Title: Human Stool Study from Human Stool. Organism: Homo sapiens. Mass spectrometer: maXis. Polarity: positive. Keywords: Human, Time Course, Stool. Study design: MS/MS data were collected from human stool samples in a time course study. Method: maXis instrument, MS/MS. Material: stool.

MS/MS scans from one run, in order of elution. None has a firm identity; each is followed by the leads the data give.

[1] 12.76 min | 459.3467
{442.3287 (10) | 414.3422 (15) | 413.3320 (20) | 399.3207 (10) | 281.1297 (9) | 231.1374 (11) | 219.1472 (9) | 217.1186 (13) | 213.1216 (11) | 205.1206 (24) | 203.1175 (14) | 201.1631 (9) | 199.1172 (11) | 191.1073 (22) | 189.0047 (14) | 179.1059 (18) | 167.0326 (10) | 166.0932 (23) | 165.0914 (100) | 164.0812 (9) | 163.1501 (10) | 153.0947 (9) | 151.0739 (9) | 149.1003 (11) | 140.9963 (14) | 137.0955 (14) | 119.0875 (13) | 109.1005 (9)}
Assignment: Ion formula C29H47O4+; adduct and structure open.

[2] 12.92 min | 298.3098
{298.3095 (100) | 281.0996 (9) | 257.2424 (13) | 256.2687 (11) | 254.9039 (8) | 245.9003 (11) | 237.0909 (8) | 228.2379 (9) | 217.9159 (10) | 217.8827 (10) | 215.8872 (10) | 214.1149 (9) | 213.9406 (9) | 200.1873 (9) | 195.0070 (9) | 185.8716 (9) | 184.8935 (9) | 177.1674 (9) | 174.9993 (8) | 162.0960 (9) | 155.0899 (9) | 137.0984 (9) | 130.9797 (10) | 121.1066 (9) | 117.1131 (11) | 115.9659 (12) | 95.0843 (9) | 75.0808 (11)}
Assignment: Best ion formula, uncertain: C19H40NO+.

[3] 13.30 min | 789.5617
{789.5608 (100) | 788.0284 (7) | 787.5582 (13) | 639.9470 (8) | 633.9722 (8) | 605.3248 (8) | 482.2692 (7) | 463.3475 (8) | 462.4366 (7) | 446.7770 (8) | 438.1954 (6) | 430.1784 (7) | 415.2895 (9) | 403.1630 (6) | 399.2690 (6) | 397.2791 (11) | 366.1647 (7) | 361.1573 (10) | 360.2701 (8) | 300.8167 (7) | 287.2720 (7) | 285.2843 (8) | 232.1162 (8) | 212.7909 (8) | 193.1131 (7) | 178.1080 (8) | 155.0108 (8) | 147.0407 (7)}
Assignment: Best ion formula, uncertain: C48H78NaO7+. A better scan would help confirm this.

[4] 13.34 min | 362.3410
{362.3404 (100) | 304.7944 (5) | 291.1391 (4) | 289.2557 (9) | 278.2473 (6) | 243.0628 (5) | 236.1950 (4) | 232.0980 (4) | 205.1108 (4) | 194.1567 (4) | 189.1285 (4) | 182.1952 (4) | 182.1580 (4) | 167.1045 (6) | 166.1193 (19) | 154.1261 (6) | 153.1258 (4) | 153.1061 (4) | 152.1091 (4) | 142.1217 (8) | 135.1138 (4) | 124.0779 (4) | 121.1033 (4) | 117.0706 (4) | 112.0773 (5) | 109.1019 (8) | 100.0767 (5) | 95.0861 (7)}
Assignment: Best ion formula, uncertain: C24H44NO+.

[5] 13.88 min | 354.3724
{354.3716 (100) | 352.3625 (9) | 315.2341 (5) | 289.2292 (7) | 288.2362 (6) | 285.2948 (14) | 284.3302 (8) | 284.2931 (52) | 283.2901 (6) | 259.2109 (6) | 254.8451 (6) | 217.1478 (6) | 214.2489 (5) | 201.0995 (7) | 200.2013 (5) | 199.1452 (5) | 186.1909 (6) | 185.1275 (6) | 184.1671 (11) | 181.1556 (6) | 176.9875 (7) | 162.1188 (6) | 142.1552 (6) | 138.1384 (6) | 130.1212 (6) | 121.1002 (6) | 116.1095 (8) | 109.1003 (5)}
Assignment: Ion C23H48NO+, likely [M+H]+ of C23H47NO; structure open.

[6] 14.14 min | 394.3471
{394.3472 (100) <C28H44N+ precursor> | 392.3293 (1) | 324.2642 (2) | 323.2598 (5) <C23H33N+•> | 322.2519 (10) <C23H32N+ (loss of C5H12)> | 282.2234 (1) | 252.1712 (1) | 251.1719 (1) | 135.1003 (3) | 134.0968 (22) <C9H12N+> | 106.0653 (1)}
Assignment: [M+H]+ of C28H43N, probably DODPA, CC(C)(C)CC(C)(C)c1ccc(Nc2ccc(C(C)(C)CC(C)(C)C)cc2)cc1. Likely class: Benzene and substituted derivatives.
Possible structures for C28H43N [M+H]+ (probability): 71% DODPA, CC(C)(C)CC(C)(C)c1ccc(Nc2ccc(C(C)(C)CC(C)(C)C)cc2)cc1 | 12% CCCCCC(C)(C)c1ccc(Nc2ccc(C(C)(C)CCCCC)cc2)cc1 | 4% CCC(C)(C)C(C)(C)c1ccc(Nc2ccc(C(C)(C)C(C)(C)CC)cc2)cc1 | 13% not listed

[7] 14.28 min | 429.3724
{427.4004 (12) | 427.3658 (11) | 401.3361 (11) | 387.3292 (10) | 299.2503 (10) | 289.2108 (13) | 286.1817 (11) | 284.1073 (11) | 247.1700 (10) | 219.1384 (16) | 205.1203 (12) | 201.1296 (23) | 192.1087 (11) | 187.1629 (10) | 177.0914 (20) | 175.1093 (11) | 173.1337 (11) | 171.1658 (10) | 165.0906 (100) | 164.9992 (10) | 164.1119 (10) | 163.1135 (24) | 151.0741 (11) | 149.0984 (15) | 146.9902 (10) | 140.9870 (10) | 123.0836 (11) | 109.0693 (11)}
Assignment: Best ion formula, uncertain: C29H49O2+. Some main peaks are unassigned, so the spectrum may be mixed.

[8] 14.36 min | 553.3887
{553.3901 (57) <C35H53O5+ precursor> | 551.3560 (11) | 551.2901 (6) | 550.6127 (5) | 550.3431 (13) | 549.3829 (5) | 532.5043 (7) | 487.3636 (5) | 355.1984 (6) | 337.1518 (6) | 331.1854 (5) | 316.1751 (5) | 315.1747 (9) | 314.2502 (5) | 314.1831 (25) | 313.1812 (100) <C20H25O3+> | 312.1686 (6) | 301.1166 (5) | 273.1910 (5) | 264.1628 (6) | 263.2004 (15) <C17H27O2+> | 258.9582 (6) | 242.1958 (8) | 193.2180 (5) | 161.1358 (6) | 106.0655 (5) | 98.0292 (8) | 52.9449 (6)}
Assignment: Best ion formula, uncertain: C35H53O5+.
Possible structures for C35H52O5 [M+H]+ (probability): 14% 8-Hydroxyhyperforin 8,1-hemiacetal, CC(C)=CCCC1(C)C(CC=C(C)C)CC2(CC=C(C)C)C(=O)C3(CC=C(C)C)OC2(O)C1(C(=O)C(C)C)C3=O | 86% not listed

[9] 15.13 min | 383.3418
{383.3419 (100) <C26H43N2+ precursor> | 381.1572 (2) | 370.3303 (2) | 369.3167 (2) | 368.3164 (10) | 315.1461 (1) | 227.1571 (2) | 216.1795 (2) | 214.1569 (1) | 213.1367 (10) | 201.1373 (2) | 200.1286 (4) | 199.1232 (4) <C13H15N2+> | 188.1251 (11) | 187.1229 (59) <C12H15N2+> | 186.1157 (7) <C12H14N2+•> | 183.0522 (2) | 175.1240 (2) | 174.1134 (5) | 173.1064 (2) | 172.0969 (2) | 161.1186 (1) | 160.1006 (2) | 146.0991 (1) | 111.9970 (1) | 111.0796 (1) | 109.1025 (2) | 50.0286 (2)}
Assignment: Best ion formula, uncertain: C26H43N2+. A better scan would help confirm this.

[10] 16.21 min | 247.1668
{230.1039 (1) | 206.1418 (1) | 190.1124 (2) | 189.1124 (3) | 179.0112 (1) | 166.1166 (2) | 165.1130 (12) <C8H13N4+ (loss of C4H6N2)> | 151.0741 (1) | 150.0854 (1) | 149.0896 (4) | 148.0872 (35) <C8H10N3+ (loss of C4H9N3)> | 147.9751 (1) | 136.8869 (1) | 131.9599 (1) | 125.0895 (15) | 124.0880 (100) <C6H10N3+> | 116.9499 (1) | 107.0614 (16) <C6H7N2+>}
Assignment: Best ion formula, uncertain: C12H19N6+. A better scan would help confirm this.

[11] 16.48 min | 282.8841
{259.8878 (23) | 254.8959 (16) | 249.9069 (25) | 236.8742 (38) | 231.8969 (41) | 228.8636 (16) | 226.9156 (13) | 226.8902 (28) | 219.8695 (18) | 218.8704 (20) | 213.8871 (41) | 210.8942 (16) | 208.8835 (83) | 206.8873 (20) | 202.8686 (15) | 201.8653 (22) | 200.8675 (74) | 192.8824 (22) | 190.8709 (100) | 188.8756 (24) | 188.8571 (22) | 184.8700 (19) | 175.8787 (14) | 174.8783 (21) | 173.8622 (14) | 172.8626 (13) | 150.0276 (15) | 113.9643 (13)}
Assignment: Reads as inorganic or metal-containing ion. A better scan would help confirm this.

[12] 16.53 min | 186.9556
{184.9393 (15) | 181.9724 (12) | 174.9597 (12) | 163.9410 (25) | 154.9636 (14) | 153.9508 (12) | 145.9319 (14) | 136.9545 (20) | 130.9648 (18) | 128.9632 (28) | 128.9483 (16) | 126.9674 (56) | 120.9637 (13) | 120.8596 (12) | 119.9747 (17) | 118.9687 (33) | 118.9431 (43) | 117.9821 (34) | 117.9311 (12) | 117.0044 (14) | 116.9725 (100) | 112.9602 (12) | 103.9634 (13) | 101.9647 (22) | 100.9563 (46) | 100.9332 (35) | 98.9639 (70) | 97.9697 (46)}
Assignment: Reads as inorganic or metal-containing ion.

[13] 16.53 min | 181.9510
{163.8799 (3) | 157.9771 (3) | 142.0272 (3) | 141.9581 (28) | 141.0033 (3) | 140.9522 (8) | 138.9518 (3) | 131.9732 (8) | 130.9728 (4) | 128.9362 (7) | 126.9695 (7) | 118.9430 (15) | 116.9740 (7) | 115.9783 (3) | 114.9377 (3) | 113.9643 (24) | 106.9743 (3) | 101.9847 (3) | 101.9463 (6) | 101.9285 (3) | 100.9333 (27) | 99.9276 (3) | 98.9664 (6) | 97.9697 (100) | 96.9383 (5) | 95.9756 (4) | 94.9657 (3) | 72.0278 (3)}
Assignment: Reads as inorganic or metal-containing ion.

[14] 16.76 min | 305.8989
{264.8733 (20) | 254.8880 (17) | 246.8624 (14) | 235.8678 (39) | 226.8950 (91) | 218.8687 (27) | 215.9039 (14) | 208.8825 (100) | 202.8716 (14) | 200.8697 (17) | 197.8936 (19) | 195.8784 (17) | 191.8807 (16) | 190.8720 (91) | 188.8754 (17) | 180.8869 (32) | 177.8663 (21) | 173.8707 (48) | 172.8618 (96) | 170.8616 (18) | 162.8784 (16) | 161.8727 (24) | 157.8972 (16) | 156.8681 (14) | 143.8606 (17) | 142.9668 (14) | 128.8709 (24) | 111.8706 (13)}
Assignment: Reads as inorganic or metal-containing ion.
